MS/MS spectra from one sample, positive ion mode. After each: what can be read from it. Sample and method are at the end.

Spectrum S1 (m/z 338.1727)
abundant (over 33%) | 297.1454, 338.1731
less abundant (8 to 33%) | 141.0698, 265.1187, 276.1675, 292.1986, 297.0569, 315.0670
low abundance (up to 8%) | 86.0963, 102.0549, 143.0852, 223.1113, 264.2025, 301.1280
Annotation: Ion formula C19H25NNaO3+; adduct and structure open. Another ion of the same compound would help confirm this. Eluted at 4.8 min.

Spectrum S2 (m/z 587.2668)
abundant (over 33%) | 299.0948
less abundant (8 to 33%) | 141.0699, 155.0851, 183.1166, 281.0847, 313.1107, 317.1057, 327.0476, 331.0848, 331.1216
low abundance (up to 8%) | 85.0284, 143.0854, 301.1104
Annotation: By mass alone: 155.0851 C12H11+, 143.0854 C11H11+, 141.0699 C11H9+, 85.0284 C4H5O2+. Eluted at 4.8 min.

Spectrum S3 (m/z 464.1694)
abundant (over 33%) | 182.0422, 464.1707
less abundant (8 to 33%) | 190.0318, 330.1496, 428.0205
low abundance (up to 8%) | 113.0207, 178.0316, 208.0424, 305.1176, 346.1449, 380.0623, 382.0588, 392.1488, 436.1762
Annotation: Likely formula C21H31NO7S ([M+Na]+, ion C21H31NNaO7S+). Another ion of the same compound would help confirm this. Confidence 0.79. Eluted at 4.8 min.
Peak formulas, by exact mass: 113.0207 C3H6NaO3+; 182.0422 C6H9NNaO4+; 330.1496 C17H25NNaO2S+ (loss of C4H6O5); 346.1449 C17H25NNaO3S+ (loss of C4H6O4); 392.1488 C18H27NNaO5S+ (loss of C3H4O2); 436.1762 C20H31NNaO6S+ (loss of CO); 464.1707 C21H31NNaO7S+ (precursor)

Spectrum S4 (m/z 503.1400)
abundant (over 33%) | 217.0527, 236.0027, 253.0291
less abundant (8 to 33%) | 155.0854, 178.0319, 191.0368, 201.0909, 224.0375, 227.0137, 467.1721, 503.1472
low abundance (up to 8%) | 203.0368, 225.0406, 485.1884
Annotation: By mass alone: 155.0854 C12H11+. Eluted at 4.8 min.

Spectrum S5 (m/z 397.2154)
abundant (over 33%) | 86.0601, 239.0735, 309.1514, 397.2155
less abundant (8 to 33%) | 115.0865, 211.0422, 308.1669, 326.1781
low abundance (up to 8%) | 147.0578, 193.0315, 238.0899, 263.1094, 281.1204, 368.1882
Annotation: Tentative composition C20H33N2O4S+. Confidence 0.60. Eluted at 4.8 min.
Peak formulas, by exact mass: 86.0601 C4H8NO+; 115.0865 C5H11N2O+; 147.0578 C5H11N2OS+; 193.0315 C10H9O2S+; 211.0422 C10H11O3S+ (loss of C10H22N2O); 238.0899 C12H16NO2S+ (loss of C8H17NO2); 239.0735 C12H15O3S+ (loss of C8H18N2O); 263.1094 C15H19O2S+ (loss of C5H14N2O2); 281.1204 C15H21O3S+ (loss of C5H12N2O); 308.1669 C17H26NO2S+ (loss of C3H7NO2); 309.1514 C17H25O3S+ (loss of C3H8N2O); 326.1781 C17H28NO3S+ (loss of C3H5NO); 368.1882 C19H30NO4S+ (loss of CH3N); 397.2155 C20H33N2O4S+ (precursor)

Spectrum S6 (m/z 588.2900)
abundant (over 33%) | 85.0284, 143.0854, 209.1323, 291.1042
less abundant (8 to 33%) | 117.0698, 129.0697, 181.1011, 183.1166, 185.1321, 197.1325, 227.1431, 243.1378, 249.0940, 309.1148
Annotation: By mass alone: 143.0854 C11H11+, 129.0697 C10H9+, 117.0698 C9H9+, 85.0284 C4H5O2+. Eluted at 4.8 min.

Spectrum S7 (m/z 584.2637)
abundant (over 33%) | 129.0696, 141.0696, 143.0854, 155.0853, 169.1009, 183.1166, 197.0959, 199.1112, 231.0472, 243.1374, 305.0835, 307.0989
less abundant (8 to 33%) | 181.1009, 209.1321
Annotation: By mass alone: 169.1009 C13H13+, 155.0853 C12H11+, 143.0854 C11H11+, 141.0696 C11H9+, 129.0696 C10H9+. Eluted at 4.9 min.

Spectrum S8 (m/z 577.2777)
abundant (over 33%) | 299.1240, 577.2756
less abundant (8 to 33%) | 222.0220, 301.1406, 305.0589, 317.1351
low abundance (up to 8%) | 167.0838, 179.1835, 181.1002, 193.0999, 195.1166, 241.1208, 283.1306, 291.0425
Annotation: Tentative composition C32H42NaO8+. Confidence 0.81. Eluted at 4.9 min.
Peak formulas, by exact mass: 181.1002 C14H13+; 195.1166 C15H15+; 241.1208 C14H18NaO2+; 283.1306 C16H20NaO3+; 299.1240 C16H20NaO4+; 301.1406 C16H22NaO4+; 317.1351 C16H22NaO5+; 577.2756 C32H42NaO8+ (precursor)

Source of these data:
Organism: Pseudomonas
Acquired on: Q Exactive
Study design: Bioactivity-guided fractionation of a crude Pseudomonas extract. The extract was separated by solid-phase extraction steps and numbered fractions, which were analysed by LC-MS/MS.
Fraction: 10
Data set: Fractions Pseudomonas
